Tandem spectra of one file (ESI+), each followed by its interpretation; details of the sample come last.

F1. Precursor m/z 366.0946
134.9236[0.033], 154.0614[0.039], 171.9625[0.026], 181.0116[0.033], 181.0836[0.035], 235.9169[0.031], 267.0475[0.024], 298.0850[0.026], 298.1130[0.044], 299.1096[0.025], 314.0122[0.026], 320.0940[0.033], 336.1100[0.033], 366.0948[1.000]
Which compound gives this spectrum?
Best ion formula, uncertain: C18H17NNaO6+. Another ion of the same compound would help confirm this. RT 2.9 min.

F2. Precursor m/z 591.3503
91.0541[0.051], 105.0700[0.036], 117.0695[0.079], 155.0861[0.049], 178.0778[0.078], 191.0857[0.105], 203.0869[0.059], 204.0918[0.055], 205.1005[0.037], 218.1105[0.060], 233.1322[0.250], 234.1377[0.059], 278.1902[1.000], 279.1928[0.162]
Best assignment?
By mass alone: 117.0695 C9H9+, 91.0541 C7H7+. RT 3.1 min.

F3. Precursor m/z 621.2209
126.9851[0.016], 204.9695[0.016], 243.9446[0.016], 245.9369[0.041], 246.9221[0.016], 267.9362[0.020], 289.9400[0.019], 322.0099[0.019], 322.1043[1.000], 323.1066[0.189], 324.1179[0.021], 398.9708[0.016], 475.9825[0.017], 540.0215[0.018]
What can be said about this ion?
Best ion formula, uncertain: C34H34N2NaO8+. Estimated probability 0.81. RT 3.5 min.
Assigned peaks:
  m/z 322.1043 C17H17NNaO4+

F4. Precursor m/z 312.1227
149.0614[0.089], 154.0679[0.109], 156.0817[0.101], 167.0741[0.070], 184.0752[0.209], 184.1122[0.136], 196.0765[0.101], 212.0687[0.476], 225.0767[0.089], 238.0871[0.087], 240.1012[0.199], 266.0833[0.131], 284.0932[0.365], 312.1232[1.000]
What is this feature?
By mass alone: 156.0817 C11H10N+. RT 3.1 min.

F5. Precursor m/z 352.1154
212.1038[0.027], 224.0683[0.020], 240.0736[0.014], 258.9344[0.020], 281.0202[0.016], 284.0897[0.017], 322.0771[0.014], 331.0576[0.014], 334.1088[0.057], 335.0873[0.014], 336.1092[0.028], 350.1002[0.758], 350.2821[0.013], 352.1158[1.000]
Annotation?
The ion is C18H19NNaO5+. Another ion of the same compound would help confirm this. RT 3.1 min.

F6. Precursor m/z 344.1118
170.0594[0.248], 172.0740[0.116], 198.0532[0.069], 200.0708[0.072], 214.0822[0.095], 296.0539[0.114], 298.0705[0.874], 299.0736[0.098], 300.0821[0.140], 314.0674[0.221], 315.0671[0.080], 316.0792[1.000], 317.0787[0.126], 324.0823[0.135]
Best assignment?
Ion C18H18NO6+, likely [M+H]+ of C18H17NO6; structure open. A better scan would help confirm this. Estimated probability 0.80. RT 2.9 min.
Assigned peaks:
  m/z 170.0594 C11H8NO+ (loss of C7H10O5)
  m/z 200.0708 C12H10NO2+ (loss of C6H8O4)
  m/z 296.0539 C16H10NO5+ (loss of C2H8O)
  m/z 298.0705 C16H12NO5+ (loss of C2H6O)
  m/z 314.0674 C16H12NO6+ (loss of C2H6)
  m/z 316.0792 C16H14NO6+ (loss of C2H4)

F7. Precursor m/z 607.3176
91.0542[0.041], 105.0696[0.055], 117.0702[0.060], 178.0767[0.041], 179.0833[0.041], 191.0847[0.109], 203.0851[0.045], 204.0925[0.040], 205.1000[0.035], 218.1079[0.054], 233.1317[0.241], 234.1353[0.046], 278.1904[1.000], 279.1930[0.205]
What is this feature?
Best ion formula, uncertain: C33H43N4O7+. A better scan would help confirm this. Estimated probability 0.57. RT 3.1 min.
Assigned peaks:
  m/z 91.0542 C7H7+
  m/z 105.0696 C8H9+
  m/z 117.0702 C9H9+
  m/z 191.0847 C15H11+
  m/z 203.0851 C16H11+
  m/z 233.1317 C18H17+
  m/z 278.1904 C20H24N+

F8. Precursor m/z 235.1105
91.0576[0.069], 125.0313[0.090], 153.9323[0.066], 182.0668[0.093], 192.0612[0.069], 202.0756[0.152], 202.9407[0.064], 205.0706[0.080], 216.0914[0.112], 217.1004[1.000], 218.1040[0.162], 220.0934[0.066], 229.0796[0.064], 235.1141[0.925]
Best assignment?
Tentative formulas, best first: C9H19N2O3S+ (score 0.55, explains 47%); C17H15O+ (score 0.17, explains 23%). Top candidate: [M+H]+ of C9H18N2O3S. If C9H19N2O3S+: assigned ions: 217.1004 C9H17N2O2S+, 91.0576 C4H11S+. Precursor loses H2O to 217.1004. RT 4.4 min.

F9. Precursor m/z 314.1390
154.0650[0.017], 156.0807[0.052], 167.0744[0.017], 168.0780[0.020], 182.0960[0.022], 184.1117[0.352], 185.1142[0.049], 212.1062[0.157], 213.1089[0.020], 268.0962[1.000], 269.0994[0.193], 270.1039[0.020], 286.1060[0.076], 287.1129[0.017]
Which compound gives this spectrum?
Likely Coumarin 314, CCOC(=O)c1cc2cc3c4c(c2oc1=O)CCCN4CCC3 (C18H19NO4, [M+H]+). Likely class: Coumarins and derivatives. Estimated probability 0.88. RT 3.8 min.
Assigned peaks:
  m/z 156.0807 C11H10N+ (loss of C7H10O4)
  m/z 184.1117 C13H14N+ (loss of C5H6O4)
  m/z 212.1062 C14H14NO+ (loss of C4H6O3)
  m/z 268.0962 C16H14NO3+ (loss of C2H6O)
  m/z 286.1060 C16H16NO4+ (loss of C2H4)
Candidates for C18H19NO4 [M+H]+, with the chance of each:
  Coumarin 314, CCOC(=O)c1cc2cc3c4c(c2oc1=O)CCCN4CCC3: 0.88
  other: 0.12

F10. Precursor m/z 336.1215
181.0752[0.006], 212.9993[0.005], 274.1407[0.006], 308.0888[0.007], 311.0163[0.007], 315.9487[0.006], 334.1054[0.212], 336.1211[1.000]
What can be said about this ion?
The ion is C18H19NNaO4+. Another ion of the same compound would help confirm this. RT 3.9 min.

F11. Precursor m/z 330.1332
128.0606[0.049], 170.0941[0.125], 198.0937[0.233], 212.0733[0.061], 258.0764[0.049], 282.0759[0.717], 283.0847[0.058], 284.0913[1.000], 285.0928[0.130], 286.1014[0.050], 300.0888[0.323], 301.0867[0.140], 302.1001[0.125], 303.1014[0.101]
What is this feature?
Ion C18H20NO5+, likely [M+H]+ of C18H19NO5; structure open. Estimated probability 0.86. RT 3.2 min.
Assigned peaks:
  m/z 258.0764 C14H12NO4+ (loss of C4H8O)
  m/z 282.0759 C16H12NO4+ (loss of C2H8O)
  m/z 284.0913 C16H14NO4+ (loss of C2H6O)
  m/z 302.1001 C16H16NO5+ (loss of C2H4)

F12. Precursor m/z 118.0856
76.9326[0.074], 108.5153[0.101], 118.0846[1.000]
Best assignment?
Best ion formula, uncertain: C5H12NO2+. A better scan would help confirm this. RT 8.0 min.

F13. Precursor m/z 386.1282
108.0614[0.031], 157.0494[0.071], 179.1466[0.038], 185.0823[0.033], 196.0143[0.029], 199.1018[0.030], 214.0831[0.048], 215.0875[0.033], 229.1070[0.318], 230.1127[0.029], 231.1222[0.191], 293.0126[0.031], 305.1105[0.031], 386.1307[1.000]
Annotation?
Ion C18H20N5O3S+, likely [M+H]+ of C18H19N5O3S; structure open. A better scan would help confirm this. Estimated probability 0.75. RT 3.6 min.
Assigned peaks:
  m/z 185.0823 C10H9N4+
  m/z 199.1018 C8H15N4S+ (loss of C10H5NO3)
  m/z 215.0875 C14H15S+ (loss of C4H5N5O3)
  m/z 229.1070 C12H13N4O+ (loss of C6H7NO2S)
  m/z 231.1222 C12H15N4O+ (loss of C6H5NO2S)
  m/z 386.1307 C18H20N5O3S+ (precursor)
